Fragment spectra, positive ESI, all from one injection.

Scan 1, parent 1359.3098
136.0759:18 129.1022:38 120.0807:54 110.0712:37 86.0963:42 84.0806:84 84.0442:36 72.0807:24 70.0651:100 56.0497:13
Small ions: 136.0759 C8H10NO+, 129.1022 C6H13N2O+, 120.0807 C8H10N+, 110.0712 C5H8N3+, 86.0963 C5H12N+, 84.0806 C5H10N+, 84.0442 C4H6NO+, 72.0807 C4H10N+, 70.0651 C4H8N+, 56.0497 C3H6N+. Elutes at 326 s.

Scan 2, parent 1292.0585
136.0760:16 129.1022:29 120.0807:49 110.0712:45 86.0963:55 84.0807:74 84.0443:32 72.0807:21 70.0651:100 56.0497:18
Small ions: 136.0760 C8H10NO+, 129.1022 C6H13N2O+, 120.0807 C8H10N+, 110.0712 C5H8N3+, 86.0963 C5H12N+, 84.0807 C5H10N+, 84.0443 C4H6NO+, 72.0807 C4H10N+, 70.0651 C4H8N+, 56.0497 C3H6N+. Elutes at 326 s.

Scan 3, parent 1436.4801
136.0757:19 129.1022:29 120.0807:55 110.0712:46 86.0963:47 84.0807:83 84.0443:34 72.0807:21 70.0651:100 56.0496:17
Small ions: 136.0757 C8H10NO+, 129.1022 C6H13N2O+, 120.0807 C8H10N+, 110.0712 C5H8N3+, 86.0963 C5H12N+, 84.0807 C5H10N+, 84.0443 C4H6NO+, 72.0807 C4H10N+, 70.0651 C4H8N+, 56.0496 C3H6N+. Elutes at 327 s.

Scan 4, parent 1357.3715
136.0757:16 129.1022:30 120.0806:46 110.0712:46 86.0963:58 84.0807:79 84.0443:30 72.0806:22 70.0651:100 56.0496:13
Small ions: 136.0757 C8H10NO+, 129.1022 C6H13N2O+, 120.0806 C8H10N+, 110.0712 C5H8N3+, 86.0963 C5H12N+, 84.0807 C5H10N+, 84.0443 C4H6NO+, 72.0806 C4H10N+, 70.0651 C4H8N+, 56.0496 C3H6N+. Elutes at 327 s.

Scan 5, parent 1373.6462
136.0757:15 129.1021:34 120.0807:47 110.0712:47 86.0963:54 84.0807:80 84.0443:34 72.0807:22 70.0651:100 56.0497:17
Small ions: 136.0757 C8H10NO+, 129.1021 C6H13N2O+, 120.0807 C8H10N+, 110.0712 C5H8N3+, 86.0963 C5H12N+, 84.0807 C5H10N+, 84.0443 C4H6NO+, 72.0807 C4H10N+, 70.0651 C4H8N+, 56.0497 C3H6N+. Elutes at 328 s.

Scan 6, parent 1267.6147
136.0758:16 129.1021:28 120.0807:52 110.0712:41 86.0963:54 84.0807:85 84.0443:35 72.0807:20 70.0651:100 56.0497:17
Small ions: 136.0758 C8H10NO+, 129.1021 C6H13N2O+, 120.0807 C8H10N+, 110.0712 C5H8N3+, 86.0963 C5H12N+, 84.0807 C5H10N+, 84.0443 C4H6NO+, 72.0807 C4H10N+, 70.0651 C4H8N+, 56.0497 C3H6N+. Elutes at 330 s.

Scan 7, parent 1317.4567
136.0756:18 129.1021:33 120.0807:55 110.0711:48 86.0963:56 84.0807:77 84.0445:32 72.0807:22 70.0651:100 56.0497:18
Small ions: 136.0756 C8H10NO+, 129.1021 C6H13N2O+, 120.0807 C8H10N+, 110.0711 C5H8N3+, 86.0963 C5H12N+, 84.0807 C5H10N+, 84.0445 C4H6NO+, 72.0807 C4H10N+, 70.0651 C4H8N+, 56.0497 C3H6N+. Elutes at 330 s.

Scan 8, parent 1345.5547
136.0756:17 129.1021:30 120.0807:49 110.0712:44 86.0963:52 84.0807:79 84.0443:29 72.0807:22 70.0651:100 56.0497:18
Small ions: 136.0756 C8H10NO+, 129.1021 C6H13N2O+, 120.0807 C8H10N+, 110.0712 C5H8N3+, 86.0963 C5H12N+, 84.0807 C5H10N+, 84.0443 C4H6NO+, 72.0807 C4H10N+, 70.0651 C4H8N+, 56.0497 C3H6N+. Elutes at 330 s.

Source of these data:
Organism or sample type: Mus musculus
Mass spectrometer: Q Exactive
Preparation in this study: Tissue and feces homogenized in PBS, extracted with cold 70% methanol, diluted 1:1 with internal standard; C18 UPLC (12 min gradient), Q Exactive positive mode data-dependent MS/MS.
Extract: 70% methanol
Material: blood serum
Data set: BAAT knockout mouse metabolome
